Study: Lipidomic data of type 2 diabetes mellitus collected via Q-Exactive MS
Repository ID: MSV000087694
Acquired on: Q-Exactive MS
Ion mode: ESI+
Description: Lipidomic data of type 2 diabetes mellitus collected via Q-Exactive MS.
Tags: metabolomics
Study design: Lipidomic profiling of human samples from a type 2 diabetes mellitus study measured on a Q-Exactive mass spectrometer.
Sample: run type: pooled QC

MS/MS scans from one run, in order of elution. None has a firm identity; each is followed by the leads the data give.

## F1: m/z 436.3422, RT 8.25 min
57.071/78 C4H9+
71.086/174 C5H11+
149.023/1000 C8H5O3+
150.027/41
167.034/107 C8H7O4+
279.158/51
Call: C26H46NO4+; most likely C26H42O4 as [M+NH4]+. No structure assigned. Class: Benzene and substituted derivatives.
Possible structures for C26H42O4 [M+NH4]+ (probability): Dinonyl phthalate, CCCCCCCCCOC(=O)c1ccccc1C(=O)OCCCCCCCCC, p=0.11; Octyl decyl phthalate, CCCCCCCCCCOC(=O)c1ccccc1C(=O)OCCCCCCCC, p=0.05; 1-O-heptyl 2-O-undecyl benzene-1,2-dicarboxylate, CCCCCCCCCCCOC(=O)c1ccccc1C(=O)OCCCCCCC, p=0.04; bis(2-ethylheptyl) benzene-1,2-dicarboxylate, CCCCCC(CC)COC(=O)c1ccccc1C(=O)OCC(CC)CCCCC, p=0.03; none of these, p=0.77

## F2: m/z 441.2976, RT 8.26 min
57.071/144 C4H9+
71.086/176 C5H11+
101.060/64 C5H9O2+
111.044/49 C6H7O2+
129.054/180 C6H9O3+
441.296/1000 C26H42NaO4+ (precursor)
Call: Ion formula probably C26H42NaO4+. This scan alone may not settle the call.
Possible structures for C26H42O4 [M+Na]+ (probability): Diisononyl phthalate, CC(C)CCCCCCOC(=O)c1ccccc1C(=O)OCCCCCCC(C)C, p=0.08; bis(2-ethylheptyl) benzene-1,2-dicarboxylate, CCCCCC(CC)COC(=O)c1ccccc1C(=O)OCC(CC)CCCCC, p=0.03; none of these, p=0.89

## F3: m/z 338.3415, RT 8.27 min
57.071/139 C4H9+
67.055/103 C5H7+
69.071/313 C5H9+
71.086/194 C5H11+
81.070/178 C6H9+
83.086/302 C6H11+
85.102/110 C6H13+
95.086/232 C7H11+
97.102/232 C7H13+
107.086/107 C8H11+
109.101/114 C8H13+
111.117/95 C8H15+
121.101/94 C9H13+
135.117/111 C10H15+
149.132/91 C11H17+
303.305/105 C22H39+ (H2O + NH3 lost)
321.315/231
338.341/1000 C22H44NO+ (precursor)
Call: C22H44NO+; most likely C22H43NO as [M+H]+. No structure assigned. Class: Fatty Acyls.

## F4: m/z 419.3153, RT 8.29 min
57.071/299 C4H9+
71.086/960 C5H11+
85.102/547 C6H13+
127.148/31
149.023/1000 C8H5O3+
167.034/48 C8H7O4+
Call: C26H43O4+; most likely C26H42O4 as [M+H]+. No structure assigned. Class: Benzene and substituted derivatives.
Possible structures for C26H42O4 [M+H]+ (probability): Diisononyl phthalate, CC(C)CCCCCCOC(=O)c1ccccc1C(=O)OCCCCCCC(C)C, p=0.30; Bis(3,5,5-trimethylhexyl) phthalate, CC(CCOC(=O)c1ccccc1C(=O)OCCC(C)CC(C)(C)C)CC(C)(C)C, p=0.05; bis(2,4-dimethylheptyl) benzene-1,2-dicarboxylate, CCCC(C)CC(C)COC(=O)c1ccccc1C(=O)OCC(C)CC(C)CCC, p=0.03; none of these, p=0.62

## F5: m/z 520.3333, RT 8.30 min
60.082/44
74.097/166
81.070/84 C6H9+
83.086/46 C6H11+
89.060/1000 C4H9O2+
95.086/73 C7H11+
104.107/53
133.086/449 C6H13O3+
177.112/156 C8H17O4+
184.073/162 C9H12O4+•
185.083/42
239.162/263
279.231/49
303.227/49
340.651/44
503.310/365
503.406/48
520.334/233 C22H50NO12+ (precursor)
Call: [M+NH4]+ of C22H46O12; a weak lead is undecaethylene glycol, OCCOCCOCCOCCOCCOCCOCCOCCOCCOCCOCCO or something close to it. Class: Organooxygen compounds.
Possible structures for C22H46O12 [M+NH4]+ (probability): undecaethylene glycol, OCCOCCOCCOCCOCCOCCOCCOCCOCCOCCOCCO, p=0.36; none of these, p=0.64

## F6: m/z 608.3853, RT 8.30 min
87.045/124 C4H7O2+
89.060/917 C4H9O2+
92.022/334
104.107/116
133.086/440 C6H13O3+
177.111/107
178.068/68
184.074/296 C9H12O4+•
217.018/1000
409.924/56
413.264/348
591.361/283 C26H55O14+ (NH3 lost)
608.383/115 C26H58NO14+ (precursor)
Call: Composition C26H58NO14+; not identified further. Class: Organooxygen compounds.

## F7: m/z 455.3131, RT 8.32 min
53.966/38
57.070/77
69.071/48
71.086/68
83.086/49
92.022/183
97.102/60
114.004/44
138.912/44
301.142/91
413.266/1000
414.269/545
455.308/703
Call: By mass alone: 97.102 C7H13+, 71.086 C5H11+, 57.070 C4H9+. Formula: undetermined. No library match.

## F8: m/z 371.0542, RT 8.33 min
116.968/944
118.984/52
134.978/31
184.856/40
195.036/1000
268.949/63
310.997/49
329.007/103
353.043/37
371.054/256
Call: Reads as metal adduct ion.

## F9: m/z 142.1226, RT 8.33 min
58.066/397 C3H8N+ (C5H8O lost)
60.045/59 C2H6NO+ (C6H10 lost)
71.061/63
72.045/52 C3H6NO+ (C5H10 lost)
83.086/45 C6H11+ (C2H5NO lost)
84.081/1000 C5H10N+ (C3H6O lost)
100.113/55 C6H14N+ (C2H2O lost)
142.123/688 C8H16NO+ (precursor)
Call: C8H16NO+; most likely C8H15NO as [M+H]+. No structure assigned.

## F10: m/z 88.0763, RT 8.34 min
58.066/12
70.066/301 C4H8N+ (H2O lost)
72.045/112 C3H6NO+ (CH4 lost)
72.081/16
72.999/19
88.076/1000 C4H10NO+ (precursor)
Call: C4H10NO+; most likely C4H9NO as [M+H]+. No structure assigned.

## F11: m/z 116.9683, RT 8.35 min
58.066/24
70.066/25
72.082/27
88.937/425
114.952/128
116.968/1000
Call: Reads as inorganic or metal-containing ion.

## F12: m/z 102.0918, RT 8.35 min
53.003/202
58.066/182 C3H8N+ (C2H4O lost)
59.050/1000 C3H7O+ (C2H5N lost)
60.045/202 C2H6NO+ (C3H6 lost)
60.053/83
61.029/420
72.082/103 C4H10N+ (CH2O lost)
74.097/581 C4H12N+ (CO lost)
84.089/56
92.022/52
102.092/131 C5H12NO+ (precursor)
Call: Ion formula probably C5H12NO+.

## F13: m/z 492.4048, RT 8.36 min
57.071/466 C4H9+
59.061/86
60.081/40
71.086/852 C5H11+
85.102/1000 C6H13+
92.023/131
99.117/124 C7H15+
100.112/201
141.164/185 C10H21+
149.023/788 C8H5O3+
167.034/33
195.035/31
289.180/99
307.191/90 C18H27O4+
447.346/127
Call: Ion formula probably C30H54NO4+. Class: Benzene and substituted derivatives.

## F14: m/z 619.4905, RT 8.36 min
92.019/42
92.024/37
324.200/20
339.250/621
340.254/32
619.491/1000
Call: Ion formula probably C36H68NaO6+. This scan alone may not settle the call.

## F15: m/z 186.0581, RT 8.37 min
84.960/33
88.022/19 C3H6NS+ (C5H6O2 lost)
92.024/6
93.058/43 C6H7N+•
106.065/163 C7H8N+ (CH4O2S lost)
130.159/17
168.047/42 C8H10NOS+ (H2O lost)
186.058/1000 C8H12NO2S+ (precursor)
Call: Ion formula probably C8H12NO2S+.

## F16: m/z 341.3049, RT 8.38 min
55.055/84 C4H7+
57.071/273 C4H9+
69.071/262 C5H9+
71.086/318 C5H11+
81.070/340 C6H9+
83.086/274 C6H11+
85.101/205 C6H13+
92.024/122
95.086/538 C7H11+
97.102/333 C7H13+
109.101/114 C8H13+
123.118/154 C9H15+
141.127/121 C9H17O+
155.143/102 C10H19O+
245.227/190 C18H29+ (C3H12O3 lost)
263.236/97
281.248/277 C18H33O2+ (C3H8O lost)
299.257/1000
Call: C21H41O3+; most likely C21H40O3 as [M+H]+. No structure assigned.

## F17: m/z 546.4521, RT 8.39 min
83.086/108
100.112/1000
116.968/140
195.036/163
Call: Ranked ion formulas (unconfirmed): C34H60NO4+ (47% of fragment height). Assuming C34H60NO4+: main product ions: 100.112 C6H14N+, 83.086 C6H11+. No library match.

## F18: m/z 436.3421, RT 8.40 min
57.071/98 C4H9+
71.086/179 C5H11+
149.023/1000 C8H5O3+
167.033/173 C8H7O4+
279.159/52 C16H23O4+
Call: C26H46NO4+; most likely C26H42O4 as [M+NH4]+. No structure assigned. Class: Benzene and substituted derivatives.
Possible structures for C26H42O4 [M+NH4]+ (probability): Dinonyl phthalate, CCCCCCCCCOC(=O)c1ccccc1C(=O)OCCCCCCCCC, p=0.11; Octyl decyl phthalate, CCCCCCCCCCOC(=O)c1ccccc1C(=O)OCCCCCCCC, p=0.05; 1-O-heptyl 2-O-undecyl benzene-1,2-dicarboxylate, CCCCCCCCCCCOC(=O)c1ccccc1C(=O)OCCCCCCC, p=0.04; bis(2-ethylheptyl) benzene-1,2-dicarboxylate, CCCCCC(CC)COC(=O)c1ccccc1C(=O)OCC(CC)CCCCC, p=0.03; none of these, p=0.77

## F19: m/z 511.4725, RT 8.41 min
57.071/793 C4H9+
71.086/814 C5H11+
73.029/62 C3H5O2+
85.102/526 C6H13+
89.060/85
92.019/44
92.024/42
101.060/335 C5H9O2+
111.044/342 C6H7O2+
111.117/46 C8H15+
113.133/52 C8H17+
127.148/52 C9H19+
129.055/361 C6H9O3+
147.065/212 C6H11O4+
311.258/202
329.273/41
469.328/974
470.332/1000
Call: Composition C32H63O4+; not identified further. Class: Fatty Acyls.

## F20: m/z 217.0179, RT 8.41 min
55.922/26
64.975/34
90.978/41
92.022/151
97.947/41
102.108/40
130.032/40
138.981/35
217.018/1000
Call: Reads as inorganic or metal-containing ion. This scan alone may not settle the call.

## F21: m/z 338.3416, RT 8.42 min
55.055/89 C4H7+
57.071/212 C4H9+
69.071/290 C5H9+
71.086/174 C5H11+
81.071/172 C6H9+
83.086/363 C6H11+
95.086/186 C7H11+
97.102/271 C7H13+
100.076/91 C5H10NO+
109.101/81 C8H13+
111.081/88 C7H11O+
111.117/128 C8H15+
121.102/132 C9H13+
135.117/100 C10H15+
149.133/90 C11H17+
303.303/117
321.315/214
338.341/1000 C22H44NO+ (precursor)
Call: C22H44NO+; most likely C22H43NO as [M+H]+. No structure assigned. Class: Fatty Acyls.

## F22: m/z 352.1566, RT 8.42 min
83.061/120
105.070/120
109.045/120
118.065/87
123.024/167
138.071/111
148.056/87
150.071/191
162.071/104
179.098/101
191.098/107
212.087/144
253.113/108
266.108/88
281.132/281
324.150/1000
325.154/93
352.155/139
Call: By mass alone: 118.065 C8H8N+, 105.070 C8H9+, 83.061 C4H7N2+. Formula: undetermined. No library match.

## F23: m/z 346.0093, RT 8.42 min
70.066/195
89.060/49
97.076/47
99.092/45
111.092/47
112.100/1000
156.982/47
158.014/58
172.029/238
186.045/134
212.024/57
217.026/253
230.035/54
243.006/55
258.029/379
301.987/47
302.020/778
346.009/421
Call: Mass differences fit CO2 to 302.020. By mass alone: 70.066 C4H8N+. Formula: undetermined. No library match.

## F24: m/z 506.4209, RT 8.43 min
57.071/56 C4H9+
59.061/933
60.082/1000
67.055/39
69.070/38
71.086/47 C5H11+
81.070/33
85.102/121 C6H13+
92.021/105
506.426/112 C31H56NO4+ (precursor)
Call: Ion formula probably C31H56NO4+. This spectrum alone may not be enough to confirm it.

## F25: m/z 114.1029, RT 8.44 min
55.019/80
58.066/58 C3H8N+ (C2H4N2 lost)
68.050/30
70.066/65 C4H8N+ (CH4N2 lost)
71.061/1000 C3H7N2+ (C2H5N lost)
72.045/63
72.081/185 C4H10N+ (CH2N2 lost)
88.937/106
96.081/191
114.103/625 C5H12N3+ (precursor)
Call: C5H12N3+; most likely C5H11N3 as [M+H]+. No structure assigned.
